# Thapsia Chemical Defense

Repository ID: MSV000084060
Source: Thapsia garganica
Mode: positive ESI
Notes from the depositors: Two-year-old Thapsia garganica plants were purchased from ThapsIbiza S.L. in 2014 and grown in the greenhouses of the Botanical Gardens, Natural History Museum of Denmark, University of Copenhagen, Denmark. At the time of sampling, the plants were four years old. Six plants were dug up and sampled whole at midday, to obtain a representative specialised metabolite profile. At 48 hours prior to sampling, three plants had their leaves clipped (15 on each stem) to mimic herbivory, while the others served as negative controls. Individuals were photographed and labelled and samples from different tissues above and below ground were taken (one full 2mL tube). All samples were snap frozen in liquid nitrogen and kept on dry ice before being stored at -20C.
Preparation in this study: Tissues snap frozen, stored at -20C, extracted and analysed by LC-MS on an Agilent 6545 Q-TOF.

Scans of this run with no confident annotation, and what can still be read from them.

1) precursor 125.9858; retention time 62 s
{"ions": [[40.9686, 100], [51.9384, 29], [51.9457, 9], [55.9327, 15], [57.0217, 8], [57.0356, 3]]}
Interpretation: Reads as inorganic or metal-containing ion. This scan alone may not settle the call. Confidence 0.68.

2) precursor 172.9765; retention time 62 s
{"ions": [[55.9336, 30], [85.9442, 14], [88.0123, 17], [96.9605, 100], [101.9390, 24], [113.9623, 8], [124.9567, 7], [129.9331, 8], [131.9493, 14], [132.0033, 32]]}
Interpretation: Reads as inorganic or metal-containing ion. Confidence 0.80.

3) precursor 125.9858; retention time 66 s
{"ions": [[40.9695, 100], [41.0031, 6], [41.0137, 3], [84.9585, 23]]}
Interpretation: Reads as inorganic or metal-containing ion. This scan alone may not settle the call. Confidence 0.74.

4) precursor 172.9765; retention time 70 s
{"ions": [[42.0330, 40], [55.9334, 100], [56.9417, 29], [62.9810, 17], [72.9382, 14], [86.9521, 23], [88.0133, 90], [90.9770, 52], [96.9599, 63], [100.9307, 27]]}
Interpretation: Reads as inorganic or metal-containing ion. Confidence 0.80.

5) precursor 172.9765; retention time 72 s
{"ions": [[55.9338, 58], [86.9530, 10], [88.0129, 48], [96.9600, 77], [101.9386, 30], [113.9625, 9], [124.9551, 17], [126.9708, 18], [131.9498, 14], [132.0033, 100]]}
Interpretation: Reads as inorganic or metal-containing ion. Confidence 0.80.

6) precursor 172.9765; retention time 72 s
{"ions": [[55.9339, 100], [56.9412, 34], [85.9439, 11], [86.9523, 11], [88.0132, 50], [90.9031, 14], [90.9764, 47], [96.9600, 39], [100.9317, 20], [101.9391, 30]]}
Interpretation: Reads as inorganic or metal-containing ion. Confidence 0.80.

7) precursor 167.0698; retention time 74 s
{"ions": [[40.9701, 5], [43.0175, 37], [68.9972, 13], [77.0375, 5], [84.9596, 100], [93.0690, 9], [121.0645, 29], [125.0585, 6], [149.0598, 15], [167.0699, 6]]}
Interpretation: Likely formula C9H10O3 ([M+H]+, ion C9H11O3+). Some main peaks are unassigned, so the spectrum may be mixed.

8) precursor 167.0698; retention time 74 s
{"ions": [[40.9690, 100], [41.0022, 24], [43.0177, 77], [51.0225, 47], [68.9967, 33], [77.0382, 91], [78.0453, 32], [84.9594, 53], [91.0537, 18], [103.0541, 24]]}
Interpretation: Likely formula C9H10O3 ([M+H]+, ion C9H11O3+). Confidence 0.95.
Assigned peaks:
41.0022 = C2HO+ (C7H10O2 lost)
43.0177 = C2H3O+ (C7H8O2 lost)
51.0225 = C4H3+ (C5H8O3 lost)
68.9967 = C3HO2+ (C6H10O lost)
77.0382 = C6H5+ (C3H6O3 lost)
78.0453 = C6H6+•
91.0537 = C7H7+ (C2H4O3 lost)
103.0541 = C8H7+ (CH2O2 + H2O lost)

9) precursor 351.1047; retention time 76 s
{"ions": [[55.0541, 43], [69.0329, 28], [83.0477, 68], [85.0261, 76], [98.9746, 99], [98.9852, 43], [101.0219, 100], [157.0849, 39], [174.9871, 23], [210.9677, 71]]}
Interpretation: Tentative composition C15H20NaO8+. Confidence 0.64.
Assigned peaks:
55.0541 = C4H7+
69.0329 = C4H5O+
83.0477 = C3H8NaO+
85.0261 = C2H6NaO2+
101.0219 = C4H5O3+
157.0849 = C8H13O3+ (C7H7NaO5 lost)
174.9871 = C5H3O7+ (C10H17NaO lost)

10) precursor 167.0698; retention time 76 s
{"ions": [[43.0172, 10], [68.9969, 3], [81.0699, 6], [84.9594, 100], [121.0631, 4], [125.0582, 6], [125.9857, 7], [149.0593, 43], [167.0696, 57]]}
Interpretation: Ion formula C9H11O3+; adduct and structure open.

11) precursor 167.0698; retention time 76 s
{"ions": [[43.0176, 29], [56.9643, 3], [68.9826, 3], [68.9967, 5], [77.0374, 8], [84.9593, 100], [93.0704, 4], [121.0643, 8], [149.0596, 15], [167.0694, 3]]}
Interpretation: Likely formula C9H10O3 ([M+H]+, ion C9H11O3+). Some main peaks are unassigned, so the spectrum may be mixed.

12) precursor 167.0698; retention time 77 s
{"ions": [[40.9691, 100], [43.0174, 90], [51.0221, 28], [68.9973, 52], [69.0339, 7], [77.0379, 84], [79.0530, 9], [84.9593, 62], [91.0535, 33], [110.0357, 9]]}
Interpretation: Likely formula C9H10O3 ([M+H]+, ion C9H11O3+). Confidence 0.95.
Assigned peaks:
43.0174 = C2H3O+ (C7H8O2 lost)
51.0221 = C4H3+ (C5H8O3 lost)
68.9973 = C3HO2+ (C6H10O lost)
69.0339 = C4H5O+ (C5H6O2 lost)
77.0379 = C6H5+ (C3H6O3 lost)
79.0530 = C6H7+ (C3H4O3 lost)
91.0535 = C7H7+ (C2H4O3 lost)

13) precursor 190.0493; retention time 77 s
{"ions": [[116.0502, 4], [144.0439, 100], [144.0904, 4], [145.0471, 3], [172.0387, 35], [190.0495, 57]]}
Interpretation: [M+H]+ of C10H7NO3, probably Kynurenic acid, O=C(O)c1cc(=O)c2ccccc2[nH]1. Confidence 0.78.
Structure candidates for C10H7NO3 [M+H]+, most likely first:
Kynurenic acid, O=C(O)c1cc(=O)c2ccccc2[nH]1, p=0.78
8-hydroxy-2-quinolinecarboxylic acid, O=C(O)c1ccc2cccc(O)c2n1, p=0.04
none of these, p=0.18
Assigned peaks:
144.0439 = C9H6NO+ (CH2O2 lost)
172.0387 = C10H6NO2+ (H2O lost)
190.0495 = C10H8NO3+ precursor

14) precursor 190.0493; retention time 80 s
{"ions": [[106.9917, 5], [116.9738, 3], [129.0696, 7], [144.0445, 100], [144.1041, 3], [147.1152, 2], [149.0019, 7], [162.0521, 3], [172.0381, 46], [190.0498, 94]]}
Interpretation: Likely formula C10H7NO3 ([M+H]+, ion C10H8NO3+). This scan alone may not settle the call. Confidence 0.88.
Structure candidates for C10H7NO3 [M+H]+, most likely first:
Kynurenic acid, O=C(O)c1cc(=O)c2ccccc2[nH]1, p=0.12
none of these, p=0.88
Assigned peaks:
144.0445 = C9H6NO+ (CH2O2 lost)
172.0381 = C10H6NO2+ (H2O lost)
190.0498 = C10H8NO3+ precursor

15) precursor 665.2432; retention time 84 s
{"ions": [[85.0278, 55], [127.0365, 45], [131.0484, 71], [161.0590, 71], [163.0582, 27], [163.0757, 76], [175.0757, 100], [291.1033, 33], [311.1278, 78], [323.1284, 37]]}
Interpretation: Tentative composition C32H41O15+. Confidence 0.67.
Structure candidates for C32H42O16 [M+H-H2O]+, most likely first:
Pinoresinol diglucoside, COc1cc(C2OCC3C(c4ccc(OC5OC(CO)C(O)C(O)C5O)c(OC)c4)OCC23)ccc1OC1OC(CO)C(O)C(O)C1O, p=0.10
none of these, p=0.90
Assigned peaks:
85.0278 = C4H5O2+
131.0484 = C9H7O+
161.0590 = C10H9O2+
163.0757 = C10H11O2+
175.0757 = C11H11O2+
311.1278 = C19H19O4+
323.1284 = C20H19O4+

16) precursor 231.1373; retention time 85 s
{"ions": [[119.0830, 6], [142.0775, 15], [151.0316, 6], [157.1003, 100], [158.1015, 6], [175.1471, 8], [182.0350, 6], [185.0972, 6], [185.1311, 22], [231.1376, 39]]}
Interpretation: Likely formula C15H18O2 ([M+H]+, ion C15H19O2+). Confidence 0.82.
Assigned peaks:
142.0775 = C11H10+•
157.1003 = C12H13+ (C3H6O2 lost)
175.1471 = C13H19+ (C2O2 lost)
185.1311 = C14H17+ (CH2O2 lost)
231.1376 = C15H19O2+ precursor

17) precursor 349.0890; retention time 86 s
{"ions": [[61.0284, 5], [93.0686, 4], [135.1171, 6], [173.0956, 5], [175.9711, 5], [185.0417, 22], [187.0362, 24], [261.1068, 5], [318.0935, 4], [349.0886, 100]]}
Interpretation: Likely O=C(O)C=Cc1ccccc1OC1OC(CO)C(O)C(O)C1O or a close isomer (C15H18O8, [M+Na]+). Confidence 0.80.
Structure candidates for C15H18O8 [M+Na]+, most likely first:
O=C(O)C=Cc1ccccc1OC1OC(CO)C(O)C(O)C1O, p=0.44
O=C(O)C(=Cc1ccccc1)OC1OC(CO)C(O)C(O)C1O, p=0.07
O=C(O)C=Cc1ccc(OC2OC(CO)C(O)C(O)C2O)cc1, p=0.05
Coumaroyl Hexoside, O=C(C=Cc1ccc(O)cc1)OC1OC(CO)C(O)C(O)C1O, p=0.03
O=C(C=Cc1ccccc1O)OC1OC(CO)C(O)C(O)C1O, p=0.03
none of these, p=0.38
Assigned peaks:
61.0284 = C2H5O2+
93.0686 = C7H9+
135.1171 = C10H15+
173.0956 = C12H13O+ (C3H5NaO7 lost)
185.0417 = C6H10NaO5+ (C9H8O3 lost)
187.0362 = C9H8NaO3+ (C6H10O5 lost)
349.0886 = C15H18NaO8+ precursor

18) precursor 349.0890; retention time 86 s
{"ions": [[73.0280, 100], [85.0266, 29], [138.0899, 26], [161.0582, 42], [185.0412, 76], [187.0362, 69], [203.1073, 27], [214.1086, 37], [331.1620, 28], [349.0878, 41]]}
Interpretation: Likely formula C15H18O8 ([M+Na]+, ion C15H18NaO8+). Confidence 0.79.
Structure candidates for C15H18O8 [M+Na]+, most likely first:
O=C(O)C=Cc1ccccc1OC1OC(CO)C(O)C(O)C1O, p=0.10
O=C(O)C=Cc1ccc(OC2OC(CO)C(O)C(O)C2O)cc1, p=0.07
Coumaroyl Hexoside, O=C(C=Cc1ccc(O)cc1)OC1OC(CO)C(O)C(O)C1O, p=0.06
none of these, p=0.77
Assigned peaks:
73.0280 = C3H5O2+
85.0266 = C2H6NaO2+
161.0582 = C10H9O2+ (C5H9NaO6 lost)
185.0412 = C6H10NaO5+ (C9H8O3 lost)
187.0362 = C9H8NaO3+ (C6H10O5 lost)
203.1073 = C13H15O2+ (C2H3NaO6 lost)
349.0878 = C15H18NaO8+ precursor

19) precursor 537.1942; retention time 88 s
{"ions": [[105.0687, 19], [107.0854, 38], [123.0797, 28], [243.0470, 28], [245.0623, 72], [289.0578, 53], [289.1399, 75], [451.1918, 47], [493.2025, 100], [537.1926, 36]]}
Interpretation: Tentative composition C24H34NaO12+. Confidence 0.79.
Assigned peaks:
105.0687 = C8H9+
107.0854 = C8H11+
123.0797 = C8H11O+
243.0470 = C8H12NaO7+
245.0623 = C8H14NaO7+
289.1399 = C15H22NaO4+
451.1918 = C21H32NaO9+ (C3H2O3 lost)
493.2025 = C23H34NaO10+ (CO2 lost)
537.1926 = C24H34NaO12+ precursor

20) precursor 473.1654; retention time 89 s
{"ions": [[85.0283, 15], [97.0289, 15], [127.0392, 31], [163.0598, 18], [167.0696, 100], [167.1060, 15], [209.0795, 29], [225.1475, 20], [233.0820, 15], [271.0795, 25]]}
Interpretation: Tentative composition C21H29O12+. Confidence 0.88.
Assigned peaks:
85.0283 = C4H5O2+
97.0289 = C5H5O2+
127.0392 = C6H7O3+
163.0598 = C6H11O5+
167.0696 = C9H11O3+
167.1060 = C10H15O2+
209.0795 = C11H13O4+
225.1475 = C13H21O3+
271.0795 = C12H15O7+

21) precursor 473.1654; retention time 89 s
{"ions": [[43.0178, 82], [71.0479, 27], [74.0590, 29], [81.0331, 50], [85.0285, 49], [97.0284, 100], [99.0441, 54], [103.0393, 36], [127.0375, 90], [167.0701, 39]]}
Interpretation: Tentative composition C21H29O12+. Confidence 0.84.
Assigned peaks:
43.0178 = C2H3O+
71.0479 = C4H7O+
81.0331 = C5H5O+
85.0285 = C4H5O2+
97.0284 = C5H5O2+
99.0441 = C5H7O2+
103.0393 = C4H7O3+
127.0375 = C6H7O3+
167.0701 = C9H11O3+

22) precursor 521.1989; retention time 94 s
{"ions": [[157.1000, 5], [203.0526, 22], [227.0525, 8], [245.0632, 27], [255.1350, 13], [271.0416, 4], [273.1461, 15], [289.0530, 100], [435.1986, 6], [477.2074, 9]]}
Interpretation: Likely formula C24H34O11 ([M+Na]+, ion C24H34NaO11+). Confidence 0.82.
Assigned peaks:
157.1000 = C12H13+
203.0526 = C6H12NaO6+
227.0525 = C8H12NaO6+
255.1350 = C15H20NaO2+
271.0416 = C9H12NaO8+
435.1986 = C21H32NaO8+ (C3H2O3 lost)
477.2074 = C23H34NaO9+ (CO2 lost)

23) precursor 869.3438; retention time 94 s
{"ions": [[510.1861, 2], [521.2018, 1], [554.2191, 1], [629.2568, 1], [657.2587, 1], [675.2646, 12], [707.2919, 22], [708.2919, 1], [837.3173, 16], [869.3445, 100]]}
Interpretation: Likely formula C42H52N4O16 ([M+H]+, ion C42H53N4O16+). Likely class: Tetrapyrroles and derivatives. Confidence 0.87.
Assigned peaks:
707.2919 = C36H43N4O11+ (C6H10O5 lost)
837.3173 = C41H49N4O15+ (CH4O lost)
869.3445 = C42H53N4O16+ precursor

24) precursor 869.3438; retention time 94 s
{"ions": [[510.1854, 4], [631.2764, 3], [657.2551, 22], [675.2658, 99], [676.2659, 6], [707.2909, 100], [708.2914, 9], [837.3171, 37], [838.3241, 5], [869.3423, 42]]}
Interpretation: Likely formula C42H52N4O16 ([M+H]+, ion C42H53N4O16+). Likely class: Tetrapyrroles and derivatives. Confidence 0.87.
Assigned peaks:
707.2909 = C36H43N4O11+ (C6H10O5 lost)
837.3171 = C41H49N4O15+ (CH4O lost)
869.3423 = C42H53N4O16+ precursor

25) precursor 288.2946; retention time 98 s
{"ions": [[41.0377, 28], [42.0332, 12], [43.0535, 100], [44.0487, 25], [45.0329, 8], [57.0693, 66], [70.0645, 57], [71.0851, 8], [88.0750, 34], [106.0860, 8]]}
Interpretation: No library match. No formula scored well. Fragments with one fitting formula: 88.0750 C4H10NO+, 71.0851 C5H11+, 70.0645 C4H8N+, 57.0693 C4H9+, 45.0329 C2H5O+, 44.0487 C2H6N+, 43.0535 C3H7+, 42.0332 C2H4N+, 41.0377 C3H5+. Often a marker: 70.0645 (proline immonium); isomers are possible.

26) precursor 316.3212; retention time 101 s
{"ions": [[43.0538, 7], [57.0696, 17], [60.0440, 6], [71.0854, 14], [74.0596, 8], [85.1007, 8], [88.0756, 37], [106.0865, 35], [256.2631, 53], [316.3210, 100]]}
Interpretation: Likely formula C19H41NO2 ([M+H]+, ion C19H42NO2+). Likely class: Organonitrogen compounds. Confidence 0.86.
Structure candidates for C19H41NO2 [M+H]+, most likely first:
2-[2-hydroxyethyl(pentadecyl)amino]ethanol, CCCCCCCCCCCCCCCN(CCO)CCO, p=0.30
none of these, p=0.70
Assigned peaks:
43.0538 = C3H7+
57.0696 = C4H9+
60.0440 = C2H6NO+
71.0854 = C5H11+
74.0596 = C3H8NO+
85.1007 = C6H13+
88.0756 = C4H10NO+
106.0865 = C4H12NO2+
256.2631 = C16H34NO+ (C3H8O lost)
316.3210 = C19H42NO2+ precursor

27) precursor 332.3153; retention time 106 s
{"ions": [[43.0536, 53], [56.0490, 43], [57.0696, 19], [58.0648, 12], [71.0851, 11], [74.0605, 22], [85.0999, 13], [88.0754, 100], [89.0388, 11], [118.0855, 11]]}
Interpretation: Likely formula C19H41NO3 ([M+H]+, ion C19H42NO3+). Likely class: Organonitrogen compounds. Confidence 0.84.
Structure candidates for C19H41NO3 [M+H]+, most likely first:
CCCCCCCCCCCCCCC[N+]([O-])(CCO)CCO (in silico), p=0.16
none of these, p=0.84
Assigned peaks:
43.0536 = C3H7+
56.0490 = C3H6N+
57.0696 = C4H9+
58.0648 = C3H8N+
71.0851 = C5H11+
74.0605 = C3H8NO+
85.0999 = C6H13+
88.0754 = C4H10NO+
118.0855 = C5H12NO2+

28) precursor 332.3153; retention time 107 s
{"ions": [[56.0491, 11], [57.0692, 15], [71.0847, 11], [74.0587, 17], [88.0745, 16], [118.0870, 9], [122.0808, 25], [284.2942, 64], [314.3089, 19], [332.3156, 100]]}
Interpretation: Tentative composition C19H42NO3+. Confidence 0.84.
Assigned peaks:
56.0491 = C3H6N+
57.0692 = C4H9+
71.0847 = C5H11+
74.0587 = C3H8NO+
88.0745 = C4H10NO+
118.0870 = C5H12NO2+
122.0808 = C4H12NO3+
284.2942 = C18H38NO+ (CH4O2 lost)
332.3156 = C19H42NO3+ precursor

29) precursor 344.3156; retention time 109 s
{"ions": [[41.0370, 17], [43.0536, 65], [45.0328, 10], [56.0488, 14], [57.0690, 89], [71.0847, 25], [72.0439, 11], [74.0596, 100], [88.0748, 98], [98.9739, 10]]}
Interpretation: Likely formula C20H41NO3 ([M+H]+, ion C20H42NO3+). Confidence 0.82.
Assigned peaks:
43.0536 = C3H7+
45.0328 = C2H5O+
56.0488 = C3H6N+
57.0690 = C4H9+
71.0847 = C5H11+
72.0439 = C3H6NO+
74.0596 = C3H8NO+
88.0748 = C4H10NO+

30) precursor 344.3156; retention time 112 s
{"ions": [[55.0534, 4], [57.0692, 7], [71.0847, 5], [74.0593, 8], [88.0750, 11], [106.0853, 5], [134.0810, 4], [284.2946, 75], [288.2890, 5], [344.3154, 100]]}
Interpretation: Likely formula C20H41NO3 ([M+H]+, ion C20H42NO3+). Confidence 0.89.
Assigned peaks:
55.0534 = C4H7+
57.0692 = C4H9+
71.0847 = C5H11+
74.0593 = C3H8NO+
88.0750 = C4H10NO+
106.0853 = C4H12NO2+
134.0810 = C5H12NO3+
284.2946 = C18H38NO+ (C2H4O2 lost)
288.2890 = C17H38NO2+ (C3H4O lost)
344.3154 = C20H42NO3+ precursor
